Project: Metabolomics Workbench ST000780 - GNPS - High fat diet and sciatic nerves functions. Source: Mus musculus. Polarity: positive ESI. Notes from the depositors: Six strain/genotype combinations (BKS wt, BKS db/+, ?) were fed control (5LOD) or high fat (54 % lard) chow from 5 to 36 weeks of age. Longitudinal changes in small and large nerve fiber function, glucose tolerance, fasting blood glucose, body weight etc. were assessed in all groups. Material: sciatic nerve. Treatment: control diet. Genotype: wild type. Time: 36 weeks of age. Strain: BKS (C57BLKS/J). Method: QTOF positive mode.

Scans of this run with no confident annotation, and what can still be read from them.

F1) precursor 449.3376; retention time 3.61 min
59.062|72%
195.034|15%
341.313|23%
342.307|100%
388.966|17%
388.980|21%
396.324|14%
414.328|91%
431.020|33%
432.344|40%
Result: No confident match or formula.

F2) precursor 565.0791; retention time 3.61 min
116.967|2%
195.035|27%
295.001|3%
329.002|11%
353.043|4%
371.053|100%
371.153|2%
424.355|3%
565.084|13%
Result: Ranked ion formulas (unconfirmed): C16H27N2O16P2+, score 0.18.

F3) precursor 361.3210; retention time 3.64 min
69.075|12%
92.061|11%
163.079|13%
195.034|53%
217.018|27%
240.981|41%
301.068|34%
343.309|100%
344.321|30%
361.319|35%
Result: Ion formula probably C21H43O4+. The selected precursor is its M+2 isotope peak.

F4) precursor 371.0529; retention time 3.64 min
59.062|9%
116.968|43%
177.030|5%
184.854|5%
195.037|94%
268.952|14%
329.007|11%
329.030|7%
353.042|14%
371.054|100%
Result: Likely metal adduct ion. Estimated probability 0.78.

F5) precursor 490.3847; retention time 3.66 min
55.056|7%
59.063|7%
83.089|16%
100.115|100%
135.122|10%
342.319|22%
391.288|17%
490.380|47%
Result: The ion is C30H52NO4+. This scan alone may not settle the call.

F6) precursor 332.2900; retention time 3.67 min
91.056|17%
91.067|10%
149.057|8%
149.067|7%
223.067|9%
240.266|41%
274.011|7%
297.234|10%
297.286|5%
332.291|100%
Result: The ion is C20H39NNaO+. Another ion of the same compound would help confirm this.

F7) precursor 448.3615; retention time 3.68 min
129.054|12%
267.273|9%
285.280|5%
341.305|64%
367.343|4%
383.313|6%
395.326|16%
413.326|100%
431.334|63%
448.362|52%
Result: Ion formula probably C24H50NO6+.
Peak formulas, by exact mass: 129.054 C6H9O3+ | 285.280 C18H37O2+ | 341.305 C21H41O3+ | 383.313 C23H43O4+ | 413.326 C24H45O5+ | 431.334 C24H47O6+ | 448.362 C24H50NO6+ (precursor)

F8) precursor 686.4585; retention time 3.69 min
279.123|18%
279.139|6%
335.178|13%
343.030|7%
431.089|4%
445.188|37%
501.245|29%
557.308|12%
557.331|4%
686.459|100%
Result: Likely formula C40H60O8 ([M+NH4]+, ion C40H64NO8+). Estimated probability 0.75.
Ranked candidates for C40H60O8 [M+NH4]+: 0.17 CC(C)(C)c1cc(CCC(=O)OCC2(COC(=O)CCc3cc(C(C)(C)C)c(O)c(C(C)(C)C)c3)COCOC2)cc(C(C)(C)C)c1O (in silico) | 0.83 none of these
Peak formulas, by exact mass: 279.123 C15H19O5+ | 279.139 C19H19O2+ | 335.178 C26H23+ | 445.188 C24H29O8+ | 501.245 C28H37O8+ | 557.308 C32H45O8+ | 686.459 C40H64NO8+ (precursor)

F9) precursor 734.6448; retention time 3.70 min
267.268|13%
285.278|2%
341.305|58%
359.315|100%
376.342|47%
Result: A weak lead: MG 18:0, C21H42O4, [2M+NH4]+. Another ion of the same compound would help confirm this. Estimated probability 0.65.
Peak formulas, by exact mass: 267.268 C18H35O+ | 341.305 C21H41O3+ | 359.315 C21H43O4+ | 376.342 C21H46NO4+

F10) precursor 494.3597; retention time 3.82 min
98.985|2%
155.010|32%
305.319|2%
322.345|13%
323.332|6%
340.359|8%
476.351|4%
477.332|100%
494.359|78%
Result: A weak lead: LPE O-20:1, C25H52NO6P, [M+H]+. Estimated probability 0.59.
Peak formulas, by exact mass: 155.010 C3H8O5P+ | 322.345 C22H44N+ | 323.332 C22H43O+ | 340.359 C22H46NO+ | 476.351 C25H51NO5P+ | 477.332 C25H50O6P+ | 494.359 C25H53NO6P+ (precursor)

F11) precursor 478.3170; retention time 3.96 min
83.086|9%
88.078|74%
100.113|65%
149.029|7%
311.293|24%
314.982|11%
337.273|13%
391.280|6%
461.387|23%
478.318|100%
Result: Fragments with one fitting formula: 100.113 C6H14N+, 83.086 C6H11+.

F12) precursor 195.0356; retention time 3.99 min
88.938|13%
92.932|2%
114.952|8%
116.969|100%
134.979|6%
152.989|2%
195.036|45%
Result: Likely inorganic or metal-containing ion. Estimated probability 0.80.

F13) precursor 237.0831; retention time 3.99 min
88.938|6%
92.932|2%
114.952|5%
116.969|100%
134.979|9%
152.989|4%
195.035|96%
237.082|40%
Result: Reads as calcium adduct ion (CaC8H21O3S+). Estimated probability 0.93.

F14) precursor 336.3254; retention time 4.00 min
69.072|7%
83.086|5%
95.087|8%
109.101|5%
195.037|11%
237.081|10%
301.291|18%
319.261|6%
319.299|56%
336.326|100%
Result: Ion formula probably C22H42NO+. Estimated probability 0.80.
Peak formulas, by exact mass: 83.086 C6H11+ | 95.087 C7H11+ | 109.101 C8H13+ | 301.291 C22H37+ | 319.299 C22H39O+ | 336.326 C22H42NO+ (precursor)

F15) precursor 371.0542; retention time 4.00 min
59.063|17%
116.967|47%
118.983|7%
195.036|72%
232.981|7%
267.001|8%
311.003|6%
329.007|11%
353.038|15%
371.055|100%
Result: Likely metal adduct ion. This scan alone may not settle the call. Estimated probability 0.69.

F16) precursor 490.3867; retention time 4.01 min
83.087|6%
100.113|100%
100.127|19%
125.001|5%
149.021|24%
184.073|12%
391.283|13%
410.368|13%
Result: Likely formula C30H51NO4 ([M+H]+, ion C30H52NO4+). Class: Steroids and steroid derivatives. This scan alone may not settle the call. Estimated probability 0.83.
Peak formulas, by exact mass: 100.113 C6H14N+ | 391.283 C24H39O4+

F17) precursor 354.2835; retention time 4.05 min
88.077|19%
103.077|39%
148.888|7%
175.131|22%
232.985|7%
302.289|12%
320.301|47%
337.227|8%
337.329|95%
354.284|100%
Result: Ion formula probably C17H40NO6+. This spectrum alone may not be enough to confirm it.

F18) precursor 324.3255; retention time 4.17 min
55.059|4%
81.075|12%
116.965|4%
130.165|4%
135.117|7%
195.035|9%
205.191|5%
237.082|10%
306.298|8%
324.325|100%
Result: The ion is C21H42NO+. This scan alone may not settle the call.

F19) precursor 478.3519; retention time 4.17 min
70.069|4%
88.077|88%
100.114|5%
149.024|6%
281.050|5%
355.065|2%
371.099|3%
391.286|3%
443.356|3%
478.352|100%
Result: Ion formula probably C28H48NO5+. This scan alone may not settle the call.

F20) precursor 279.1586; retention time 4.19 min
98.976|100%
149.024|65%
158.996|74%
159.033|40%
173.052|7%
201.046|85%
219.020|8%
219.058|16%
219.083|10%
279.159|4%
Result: Reads as calcium adduct ion (CaC10H27N2O4+). Estimated probability 0.73.

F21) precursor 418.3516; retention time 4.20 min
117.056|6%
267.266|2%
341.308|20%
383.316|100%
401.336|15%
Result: Likely formula C23H44O5 ([M+NH4]+, ion C23H48NO5+). Class: Glycerolipids. Estimated probability 0.97.
Peak formulas, by exact mass: 117.056 C5H9O3+ | 341.308 C21H41O3+ | 383.316 C23H43O4+

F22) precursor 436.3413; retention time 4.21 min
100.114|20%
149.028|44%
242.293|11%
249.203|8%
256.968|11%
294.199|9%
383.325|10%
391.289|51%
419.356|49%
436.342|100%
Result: Ion formula probably C26H46NO4+. This scan alone may not settle the call. Some main peaks are unassigned, so the spectrum may be mixed.

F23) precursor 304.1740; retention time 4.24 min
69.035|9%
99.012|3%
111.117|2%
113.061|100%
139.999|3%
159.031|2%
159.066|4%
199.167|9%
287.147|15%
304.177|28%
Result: [M+NH4]+ of C14H22O6; a weak lead is C=C(C)C(=O)OCCOCCOCCOC(=O)C(=C)C or something close to it. Class: Carboxylic acids and derivatives. Estimated probability 0.52.
Ranked candidates for C14H22O6 [M+NH4]+: 0.46 C=C(C)C(=O)OCCOCCOCCOC(=O)C(=C)C | 0.54 none of these
Peak formulas, by exact mass: 113.061 C6H9O2+ | 159.066 C7H11O4+ | 287.147 C14H23O6+ | 304.177 C14H26NO6+ (precursor)

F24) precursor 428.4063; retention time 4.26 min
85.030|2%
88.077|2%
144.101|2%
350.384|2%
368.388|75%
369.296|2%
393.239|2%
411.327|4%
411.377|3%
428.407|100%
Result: Ion formula probably C26H54NO3+. This scan alone may not settle the call. Estimated probability 0.70.
Peak formulas, by exact mass: 368.388 C24H50NO+ | 428.407 C26H54NO3+ (precursor)

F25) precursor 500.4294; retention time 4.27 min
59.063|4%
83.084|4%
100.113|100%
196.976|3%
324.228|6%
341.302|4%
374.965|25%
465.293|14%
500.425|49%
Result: Ion formula probably C29H58NO5+. This scan alone may not settle the call. Estimated probability 0.77.
Peak formulas, by exact mass: 100.113 C6H14N+ | 500.425 C29H58NO5+ (precursor)

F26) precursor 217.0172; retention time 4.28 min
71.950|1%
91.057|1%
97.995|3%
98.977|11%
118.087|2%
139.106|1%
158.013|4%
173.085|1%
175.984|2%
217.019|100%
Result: Reads as iron adduct ion (FeC10H11NO+). Estimated probability 0.55.

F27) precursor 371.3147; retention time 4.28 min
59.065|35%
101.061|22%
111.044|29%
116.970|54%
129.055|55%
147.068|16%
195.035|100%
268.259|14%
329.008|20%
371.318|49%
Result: The ion is C22H43O4+.

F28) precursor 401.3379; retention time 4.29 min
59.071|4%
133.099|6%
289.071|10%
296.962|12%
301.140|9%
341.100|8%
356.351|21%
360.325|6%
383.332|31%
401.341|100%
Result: Likely formula C27H44O2 ([M+H]+, ion C27H45O2+).

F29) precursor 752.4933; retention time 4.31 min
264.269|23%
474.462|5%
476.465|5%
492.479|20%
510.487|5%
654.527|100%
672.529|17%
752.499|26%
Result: Likely formula C38H73NO11S ([M+H]+, ion C38H74NO11S+). Class: Sphingolipids. Estimated probability 0.89.
Peak formulas, by exact mass: 264.269 C18H34N+ | 492.479 C32H62NO2+ | 510.487 C32H64NO3+ | 654.527 C38H72NO7+ | 752.499 C38H74NO11S+ (precursor)

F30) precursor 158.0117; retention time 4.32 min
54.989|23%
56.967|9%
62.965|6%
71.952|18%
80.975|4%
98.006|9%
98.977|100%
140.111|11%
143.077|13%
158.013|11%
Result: Likely inorganic or metal-containing ion. Estimated probability 0.80.

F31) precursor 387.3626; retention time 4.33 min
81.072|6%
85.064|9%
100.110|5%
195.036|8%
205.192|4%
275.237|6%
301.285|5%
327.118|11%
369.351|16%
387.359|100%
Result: Ion formula probably C27H47O+. This scan alone may not settle the call.

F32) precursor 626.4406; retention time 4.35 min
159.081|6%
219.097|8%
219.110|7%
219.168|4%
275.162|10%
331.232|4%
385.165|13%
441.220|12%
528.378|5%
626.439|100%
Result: Ion formula probably C38H60NO6+. This scan alone may not settle the call.

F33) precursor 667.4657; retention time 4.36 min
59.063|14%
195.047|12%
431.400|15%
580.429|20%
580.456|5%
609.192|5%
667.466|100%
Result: Ion formula probably C40H63N2O6+. Another ion of the same compound would help confirm this.

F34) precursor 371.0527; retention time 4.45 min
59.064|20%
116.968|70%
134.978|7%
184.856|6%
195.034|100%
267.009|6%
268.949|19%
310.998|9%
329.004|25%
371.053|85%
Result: Likely metal adduct ion. Estimated probability 0.78.
